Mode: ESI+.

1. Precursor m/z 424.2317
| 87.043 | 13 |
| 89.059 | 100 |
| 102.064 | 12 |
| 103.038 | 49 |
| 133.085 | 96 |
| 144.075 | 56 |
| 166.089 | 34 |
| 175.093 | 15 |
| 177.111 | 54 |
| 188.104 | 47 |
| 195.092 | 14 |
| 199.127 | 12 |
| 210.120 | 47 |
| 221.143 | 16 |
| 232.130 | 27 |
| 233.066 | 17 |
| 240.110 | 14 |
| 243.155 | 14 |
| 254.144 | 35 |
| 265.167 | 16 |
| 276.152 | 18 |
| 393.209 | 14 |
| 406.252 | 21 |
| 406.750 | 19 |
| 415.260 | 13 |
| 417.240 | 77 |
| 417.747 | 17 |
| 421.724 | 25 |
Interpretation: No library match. Formula: undetermined. Low-mass fragments fit 144.075 C5H10N3O2+, 133.085 C6H13O3+, 103.038 C4H7O3+, 89.059 C4H9O2+, 87.043 C4H7O2+. Often a marker: 133.085 (polyethylene glycol unit), 89.059 (polyethylene glycol unit); isomers are possible. It comes off at 198 s.

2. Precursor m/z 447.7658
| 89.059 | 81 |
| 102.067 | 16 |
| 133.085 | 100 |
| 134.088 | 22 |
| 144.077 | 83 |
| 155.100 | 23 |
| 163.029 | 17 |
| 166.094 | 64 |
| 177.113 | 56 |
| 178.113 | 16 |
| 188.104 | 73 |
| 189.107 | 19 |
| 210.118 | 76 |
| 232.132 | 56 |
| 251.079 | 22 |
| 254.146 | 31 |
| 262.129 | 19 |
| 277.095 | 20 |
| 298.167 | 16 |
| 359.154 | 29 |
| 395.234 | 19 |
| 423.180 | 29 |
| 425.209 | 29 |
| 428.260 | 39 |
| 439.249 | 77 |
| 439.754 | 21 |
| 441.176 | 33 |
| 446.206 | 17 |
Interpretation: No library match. Formula: undetermined. Low-mass fragments fit 133.085 C6H13O3+, 89.059 C4H9O2+. Often a marker: 133.085 (polyethylene glycol unit), 89.059 (polyethylene glycol unit); isomers are possible. It comes off at 199 s.

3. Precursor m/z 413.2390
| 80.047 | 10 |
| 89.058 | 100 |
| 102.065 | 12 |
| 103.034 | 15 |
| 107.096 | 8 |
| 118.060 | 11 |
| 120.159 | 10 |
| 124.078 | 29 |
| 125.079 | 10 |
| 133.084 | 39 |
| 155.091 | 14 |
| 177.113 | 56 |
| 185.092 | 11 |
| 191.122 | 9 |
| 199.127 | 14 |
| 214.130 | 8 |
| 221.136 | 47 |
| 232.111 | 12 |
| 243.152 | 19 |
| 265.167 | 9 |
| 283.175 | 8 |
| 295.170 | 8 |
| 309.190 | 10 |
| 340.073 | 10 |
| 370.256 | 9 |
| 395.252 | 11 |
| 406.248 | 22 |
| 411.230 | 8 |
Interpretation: Ion formula probably C18H37O10+. A better scan would help confirm this. Much of the strong signal is not assigned to this ion. It comes off at 199 s.

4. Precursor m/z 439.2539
| 87.043 | 8 | <C4H7O2+>
| 89.059 | 100 | <C4H9O2+>
| 90.062 | 3 |
| 102.066 | 5 |
| 124.079 | 5 |
| 131.069 | 9 | <C6H11O3+>
| 133.085 | 88 | <C6H13O3+>
| 134.091 | 6 |
| 144.076 | 34 |
| 146.094 | 6 |
| 155.097 | 11 |
| 166.090 | 44 |
| 175.096 | 5 | <C8H15O4+>
| 177.111 | 45 | <C8H17O4+>
| 178.113 | 5 |
| 188.103 | 37 |
| 199.124 | 6 |
| 210.116 | 27 |
| 221.139 | 17 |
| 232.128 | 10 |
| 243.151 | 6 |
| 254.142 | 8 |
| 265.168 | 7 |
| 283.174 | 3 |
| 428.263 | 8 |
| 437.238 | 8 |
| 439.257 | 11 |
Interpretation: Ion formula probably C20H39O10+. This ion alone may not settle the call. It comes off at 200 s.

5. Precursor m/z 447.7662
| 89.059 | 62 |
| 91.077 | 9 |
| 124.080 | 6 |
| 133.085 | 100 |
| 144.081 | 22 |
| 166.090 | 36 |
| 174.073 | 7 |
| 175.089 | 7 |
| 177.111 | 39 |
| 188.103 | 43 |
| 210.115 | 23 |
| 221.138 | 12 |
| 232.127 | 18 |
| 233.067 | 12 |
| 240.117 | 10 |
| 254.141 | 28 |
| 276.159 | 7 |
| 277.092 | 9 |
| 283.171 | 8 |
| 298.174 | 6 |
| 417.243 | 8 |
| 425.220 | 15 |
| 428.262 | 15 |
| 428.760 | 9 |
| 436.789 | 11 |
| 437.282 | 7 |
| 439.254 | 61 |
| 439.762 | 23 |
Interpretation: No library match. Formula: undetermined. Low-mass fragments fit 133.085 C6H13O3+, 89.059 C4H9O2+. Often a marker: 133.085 (polyethylene glycol unit), 89.059 (polyethylene glycol unit); isomers are possible. It comes off at 200 s.

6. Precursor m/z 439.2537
| 87.043 | 11 | <C4H7O2+>
| 89.058 | 100 | <C4H9O2+>
| 90.062 | 9 |
| 107.072 | 4 |
| 124.078 | 8 |
| 133.085 | 100 | <C6H13O3+>
| 134.090 | 8 |
| 142.094 | 4 |
| 144.076 | 45 |
| 155.097 | 12 |
| 166.090 | 55 |
| 168.111 | 5 |
| 175.095 | 7 | <C8H15O4+>
| 177.112 | 63 | <C8H17O4+>
| 188.104 | 62 |
| 195.120 | 5 |
| 199.123 | 11 |
| 210.118 | 20 |
| 221.138 | 34 |
| 232.129 | 20 |
| 243.157 | 10 | <C13H23O4+>
| 254.139 | 9 |
| 265.160 | 8 |
| 276.155 | 4 |
| 428.267 | 9 |
| 428.759 | 4 |
| 437.232 | 11 |
| 439.252 | 14 | <C20H39O10+ precursor>
Interpretation: Ion formula probably C20H39O10+. A better scan would help confirm this. It comes off at 201 s.

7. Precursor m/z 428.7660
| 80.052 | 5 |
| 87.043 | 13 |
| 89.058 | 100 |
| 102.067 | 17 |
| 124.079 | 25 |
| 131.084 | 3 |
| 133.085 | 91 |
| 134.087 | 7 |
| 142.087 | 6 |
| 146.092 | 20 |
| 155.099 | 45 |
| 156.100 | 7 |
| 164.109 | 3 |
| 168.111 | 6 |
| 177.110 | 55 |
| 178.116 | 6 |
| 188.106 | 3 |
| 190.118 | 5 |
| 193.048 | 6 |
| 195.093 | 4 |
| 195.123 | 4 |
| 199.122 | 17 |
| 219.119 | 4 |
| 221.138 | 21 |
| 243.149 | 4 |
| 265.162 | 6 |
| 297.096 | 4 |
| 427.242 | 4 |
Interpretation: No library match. Formula: undetermined. Low-mass fragments fit 146.092 C5H12N3O2+, 133.085 C6H13O3+, 87.043 C4H7O2+. Often a marker: 133.085 (polyethylene glycol unit); isomers are possible. It comes off at 201 s.

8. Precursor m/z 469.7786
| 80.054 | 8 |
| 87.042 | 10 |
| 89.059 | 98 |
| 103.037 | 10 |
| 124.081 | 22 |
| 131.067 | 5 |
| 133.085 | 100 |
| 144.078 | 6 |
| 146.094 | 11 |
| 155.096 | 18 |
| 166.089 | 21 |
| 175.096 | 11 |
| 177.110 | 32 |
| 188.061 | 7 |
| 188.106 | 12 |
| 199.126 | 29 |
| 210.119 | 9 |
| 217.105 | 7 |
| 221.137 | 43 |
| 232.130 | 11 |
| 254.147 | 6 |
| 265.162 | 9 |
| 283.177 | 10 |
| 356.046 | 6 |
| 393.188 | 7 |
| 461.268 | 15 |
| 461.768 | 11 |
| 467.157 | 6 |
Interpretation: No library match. Formula: undetermined. Low-mass fragments fit 133.085 C6H13O3+, 89.059 C4H9O2+. Often a marker: 133.085 (polyethylene glycol unit), 89.059 (polyethylene glycol unit); isomers are possible. It comes off at 204 s.

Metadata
Organism or sample type: Homo sapiens
Mass spectrometer: maXis
Study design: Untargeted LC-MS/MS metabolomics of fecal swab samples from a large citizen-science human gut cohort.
Clinical group: healthy
Extract: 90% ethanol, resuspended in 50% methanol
Material: feces
Dataset: AmericanGut3K dataset
